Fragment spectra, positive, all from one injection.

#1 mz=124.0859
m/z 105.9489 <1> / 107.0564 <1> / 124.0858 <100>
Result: Composition C6H10N3+; not identified further. This scan alone may not settle the call. Observed at 12.3 min.

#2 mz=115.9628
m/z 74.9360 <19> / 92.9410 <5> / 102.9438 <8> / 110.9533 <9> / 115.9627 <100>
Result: Likely inorganic or metal-containing ion. This scan alone may not settle the call. (p = 0.68). Observed at 12.4 min.

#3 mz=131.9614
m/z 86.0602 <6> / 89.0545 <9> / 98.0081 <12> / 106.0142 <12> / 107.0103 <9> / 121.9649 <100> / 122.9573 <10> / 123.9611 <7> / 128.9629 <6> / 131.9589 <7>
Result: Likely inorganic or metal-containing ion. This scan alone may not settle the call. (p = 0.68). Observed at 12.7 min.

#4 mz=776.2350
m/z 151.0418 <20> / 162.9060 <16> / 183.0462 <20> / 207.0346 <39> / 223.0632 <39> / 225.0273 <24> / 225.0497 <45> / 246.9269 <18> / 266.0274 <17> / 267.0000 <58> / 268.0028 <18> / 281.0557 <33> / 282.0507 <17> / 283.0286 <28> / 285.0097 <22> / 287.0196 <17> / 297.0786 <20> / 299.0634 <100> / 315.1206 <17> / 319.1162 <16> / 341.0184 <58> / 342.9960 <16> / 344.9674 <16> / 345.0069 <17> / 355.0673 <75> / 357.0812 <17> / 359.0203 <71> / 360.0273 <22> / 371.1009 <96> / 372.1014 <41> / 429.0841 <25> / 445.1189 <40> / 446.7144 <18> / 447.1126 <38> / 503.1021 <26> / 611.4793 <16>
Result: Likely siloxane background ion. This scan alone may not settle the call. (p = 0.93). Observed at 12.8 min.

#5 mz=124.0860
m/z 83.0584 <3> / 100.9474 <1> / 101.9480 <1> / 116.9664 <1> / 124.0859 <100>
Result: Composition C6H10N3+; not identified further. This scan alone may not settle the call. Observed at 12.9 min.

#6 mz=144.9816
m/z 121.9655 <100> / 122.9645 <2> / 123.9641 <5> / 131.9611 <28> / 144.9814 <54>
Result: Likely inorganic or metal-containing ion. (p = 0.80). Observed at 12.9 min.

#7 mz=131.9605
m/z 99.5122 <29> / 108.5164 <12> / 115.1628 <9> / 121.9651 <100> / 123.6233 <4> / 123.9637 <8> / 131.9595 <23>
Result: Likely inorganic or metal-containing ion. This scan alone may not settle the call. (p = 0.70). Observed at 13.0 min.

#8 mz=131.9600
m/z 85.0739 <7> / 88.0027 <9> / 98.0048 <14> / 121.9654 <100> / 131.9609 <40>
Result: Likely inorganic or metal-containing ion. This scan alone may not settle the call. (p = 0.73). Observed at 13.0 min.

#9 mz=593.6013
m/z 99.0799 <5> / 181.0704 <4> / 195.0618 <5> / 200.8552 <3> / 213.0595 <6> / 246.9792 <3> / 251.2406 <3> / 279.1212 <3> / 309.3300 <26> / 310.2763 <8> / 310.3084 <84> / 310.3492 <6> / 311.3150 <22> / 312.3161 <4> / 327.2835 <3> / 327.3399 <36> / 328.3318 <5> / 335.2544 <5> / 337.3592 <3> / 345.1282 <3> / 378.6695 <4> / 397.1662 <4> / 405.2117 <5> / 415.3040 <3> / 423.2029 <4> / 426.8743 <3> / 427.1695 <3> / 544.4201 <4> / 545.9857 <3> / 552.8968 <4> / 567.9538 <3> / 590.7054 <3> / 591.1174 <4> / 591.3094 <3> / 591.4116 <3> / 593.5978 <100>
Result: Likely formula C38H76N2O2 ([M+H]+, ion C38H77N2O2+). This scan alone may not settle the call. (p = 0.75). Observed at 13.0 min.
Peak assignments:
- 99.0799 = C6H11O+
- 310.3084 = C20H40NO+
- 593.5978 = C38H77N2O2+ (precursor)
Candidates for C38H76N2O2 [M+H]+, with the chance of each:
- CCCCCCCCCCCCCCCCCC(=O)NCCNC(=O)CCCCCCCCCCCCCCCCC 0.40
- CC(C)CCCCCCCCCCCCCCC(=O)NCCNC(=O)CCCCCCCCCCCCCCC(C)C 0.05
- not listed 0.55

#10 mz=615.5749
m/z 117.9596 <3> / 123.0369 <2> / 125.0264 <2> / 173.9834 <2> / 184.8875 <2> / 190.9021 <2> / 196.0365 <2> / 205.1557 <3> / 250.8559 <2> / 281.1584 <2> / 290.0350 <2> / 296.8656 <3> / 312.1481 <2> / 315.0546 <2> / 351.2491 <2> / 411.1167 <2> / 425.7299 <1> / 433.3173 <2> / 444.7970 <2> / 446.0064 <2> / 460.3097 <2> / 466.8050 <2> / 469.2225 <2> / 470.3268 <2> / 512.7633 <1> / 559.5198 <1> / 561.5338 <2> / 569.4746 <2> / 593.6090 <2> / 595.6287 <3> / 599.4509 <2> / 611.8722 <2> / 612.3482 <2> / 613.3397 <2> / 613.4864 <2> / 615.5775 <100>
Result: Ion formula probably C38H76N2NaO2+. This ion alone may not settle the call. Observed at 13.0 min.

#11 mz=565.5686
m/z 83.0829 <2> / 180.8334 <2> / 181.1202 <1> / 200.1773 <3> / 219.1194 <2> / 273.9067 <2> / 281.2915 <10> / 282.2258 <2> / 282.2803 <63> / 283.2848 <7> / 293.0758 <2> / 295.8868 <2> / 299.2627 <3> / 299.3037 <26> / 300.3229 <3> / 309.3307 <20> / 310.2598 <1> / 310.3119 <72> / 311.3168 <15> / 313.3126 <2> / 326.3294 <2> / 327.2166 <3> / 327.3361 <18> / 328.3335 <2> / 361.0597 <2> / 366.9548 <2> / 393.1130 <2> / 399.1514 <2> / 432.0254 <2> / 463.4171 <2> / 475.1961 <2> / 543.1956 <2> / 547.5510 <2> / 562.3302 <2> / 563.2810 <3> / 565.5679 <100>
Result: [M+H]+ of C36H72N2O2; probably N-[2-(hexadecanoylamino)ethyl]octadecanamide, CCCCCCCCCCCCCCCCCC(=O)NCCNC(=O)CCCCCCCCCCCCCCC or a near isomer. (p = 0.72). Observed at 13.1 min.
Peak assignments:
- 282.2803 = C18H36NO+
- 299.3037 = C18H39N2O+
- 310.3119 = C20H40NO+
- 327.3361 = C20H43N2O+
- 565.5679 = C36H73N2O2+ (precursor)
Candidates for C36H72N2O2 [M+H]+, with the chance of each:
- N-[2-(hexadecanoylamino)ethyl]octadecanamide, CCCCCCCCCCCCCCCCCC(=O)NCCNC(=O)CCCCCCCCCCCCCCC 0.72
- not listed 0.28

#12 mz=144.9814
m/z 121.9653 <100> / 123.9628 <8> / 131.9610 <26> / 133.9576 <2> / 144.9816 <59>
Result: Likely inorganic or metal-containing ion. (p = 0.80). Observed at 13.3 min.

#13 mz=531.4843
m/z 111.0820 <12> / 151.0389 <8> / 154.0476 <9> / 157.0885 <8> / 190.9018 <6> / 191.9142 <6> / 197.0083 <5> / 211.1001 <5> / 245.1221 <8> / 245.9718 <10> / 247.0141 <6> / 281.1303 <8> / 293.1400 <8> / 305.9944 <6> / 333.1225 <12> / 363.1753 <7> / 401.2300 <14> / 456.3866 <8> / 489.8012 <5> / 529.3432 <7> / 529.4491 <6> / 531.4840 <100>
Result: Composition C32H64N2NaO2+; not identified further. This ion alone may not settle the call. Observed at 13.3 min.

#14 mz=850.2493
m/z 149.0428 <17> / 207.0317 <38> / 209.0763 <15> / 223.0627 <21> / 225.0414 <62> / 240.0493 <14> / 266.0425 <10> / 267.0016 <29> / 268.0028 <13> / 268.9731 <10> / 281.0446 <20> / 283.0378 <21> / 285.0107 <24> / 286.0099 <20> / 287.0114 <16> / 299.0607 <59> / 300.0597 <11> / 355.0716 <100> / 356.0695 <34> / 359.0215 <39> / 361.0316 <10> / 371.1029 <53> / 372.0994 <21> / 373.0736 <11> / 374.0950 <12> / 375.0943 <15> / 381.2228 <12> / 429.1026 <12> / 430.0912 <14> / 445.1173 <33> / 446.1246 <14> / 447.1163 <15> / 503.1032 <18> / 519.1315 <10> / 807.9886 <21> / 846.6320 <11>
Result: Likely siloxane background ion. This scan alone may not settle the call. (p = 0.93). Observed at 13.4 min.

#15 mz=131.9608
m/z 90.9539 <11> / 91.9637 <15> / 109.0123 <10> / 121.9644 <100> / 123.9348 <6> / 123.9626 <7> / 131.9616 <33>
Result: Likely inorganic or metal-containing ion. This scan alone may not settle the call. (p = 0.59). Observed at 13.5 min.

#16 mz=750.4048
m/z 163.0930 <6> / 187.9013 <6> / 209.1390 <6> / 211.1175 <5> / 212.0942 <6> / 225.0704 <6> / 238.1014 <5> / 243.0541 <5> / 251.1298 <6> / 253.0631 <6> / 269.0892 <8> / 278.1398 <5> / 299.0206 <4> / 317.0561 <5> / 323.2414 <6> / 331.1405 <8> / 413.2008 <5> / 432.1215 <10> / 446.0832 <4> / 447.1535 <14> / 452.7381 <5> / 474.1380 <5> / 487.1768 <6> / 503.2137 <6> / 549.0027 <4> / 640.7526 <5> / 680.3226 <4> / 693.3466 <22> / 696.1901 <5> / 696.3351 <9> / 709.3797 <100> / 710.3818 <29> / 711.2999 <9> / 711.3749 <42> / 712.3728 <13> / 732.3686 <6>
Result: Tentative formulas, best first: C39H60NO13+ (score 0.10, explains 88%). Observed at 13.9 min.

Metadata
Organism: Citrus sinensis
MS platform: maXis 4G
Study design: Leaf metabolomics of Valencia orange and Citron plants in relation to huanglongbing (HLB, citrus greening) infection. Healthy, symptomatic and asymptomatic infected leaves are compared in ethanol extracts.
Strain: Valencia orange
Extract: ethanol
Material: leaf
Title: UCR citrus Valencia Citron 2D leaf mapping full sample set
